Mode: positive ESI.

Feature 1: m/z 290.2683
242.2470 100 C15H32NO+ (loss of CH4O2)
290.2693 29 C16H36NO3+ precursor
243.2497 20
88.0757 13 C4H10NO+
118.0884 8
272.2530 6
228.2334 4
Best ion formula, uncertain: C16H36NO3+. This spectrum alone may not be enough to confirm it. (p = 0.69). Retention 315 s.
Chance of each structure for C16H36NO3 [M]+: dodecyl-hydroxy-bis(2-hydroxyethyl)azanium, CCCCCCCCCCCC[N+](O)(CCO)CCO, p=0.27; other, p=0.73

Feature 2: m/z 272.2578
254.2464 100 C16H32NO+ (loss of H2O)
255.2554 20
272.2589 17 C16H34NO2+ precursor
100.0800 16
118.0872 7
256.2718 7
87.0654 7
86.0630 6
152.0207 5
166.0416 4
158.1133 4
77.0064 4
133.0715 4
101.0791 4
The ion is C16H34NO2+. A better scan would help confirm this. (p = 0.94). Retention 319 s.

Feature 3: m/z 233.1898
217.1591 100 C15H21O+ (loss of CH4)
233.1928 43
161.0986 16
147.1202 15
218.1620 13
187.1028 12
121.0578 9
201.1210 9
119.0863 8 C9H11+ (loss of C7H14O)
108.0543 8
222.9231 7
175.1140 7
107.0844 7 C8H11+ (loss of C8H14O)
173.1319 7 C13H17+ (loss of C3H8O)
Best ion formula, uncertain: C16H25O+. (p = 0.84). Retention 359 s.

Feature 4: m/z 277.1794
147.0439 100 C9H7O2+ (loss of C8H18O)
196.0600 19
148.0456 14
203.1077 9
275.2728 6
191.0614 6
106.0677 6
238.9230 5
219.0532 5
147.0775 5
235.1868 5
119.0502 5
251.1185 5
179.1096 5
Ion C17H25O3+, likely [M+H]+ of C17H24O3; structure open. Likely class: Cinnamic acids and derivatives. (p = 0.83). Retention 367 s.

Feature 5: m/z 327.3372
296.2952 100 C19H38NO+ (loss of CH5N)
297.2963 17
310.3137 9
95.0865 8
325.3311 8
327.3407 8
216.9218 7
311.3174 7
189.1723 7
213.9466 6
157.0737 6
191.0130 6
155.0701 5
240.2394 5
Ion C20H43N2O+, likely [M+H]+ of C20H42N2O; structure open. A better scan would help confirm this. (p = 0.75). Retention 381 s.

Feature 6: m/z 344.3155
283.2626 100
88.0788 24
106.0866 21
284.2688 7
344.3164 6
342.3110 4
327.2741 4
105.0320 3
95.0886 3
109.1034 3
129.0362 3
Fragments with one fitting formula: 106.0866 C4H12NO2+. Candidate ion formulas, none certain: C20H42NO3+, score 0.47. Retention 394 s.

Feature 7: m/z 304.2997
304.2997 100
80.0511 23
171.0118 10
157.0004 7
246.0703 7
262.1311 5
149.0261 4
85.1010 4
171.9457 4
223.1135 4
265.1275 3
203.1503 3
Best ion formula, uncertain: C21H38N+. Retention 416 s.

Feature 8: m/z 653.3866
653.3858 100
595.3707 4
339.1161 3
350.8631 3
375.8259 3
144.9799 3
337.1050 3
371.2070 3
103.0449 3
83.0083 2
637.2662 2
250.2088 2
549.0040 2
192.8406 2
Best ion formula, uncertain: C33H58NaO11+. This ion alone may not settle the call. Retention 418 s.

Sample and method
Instrument: impact
Run details: run type: blank; method: C18 RP-UHPLC, Bruker Maxis Impact, positive ESI
Study: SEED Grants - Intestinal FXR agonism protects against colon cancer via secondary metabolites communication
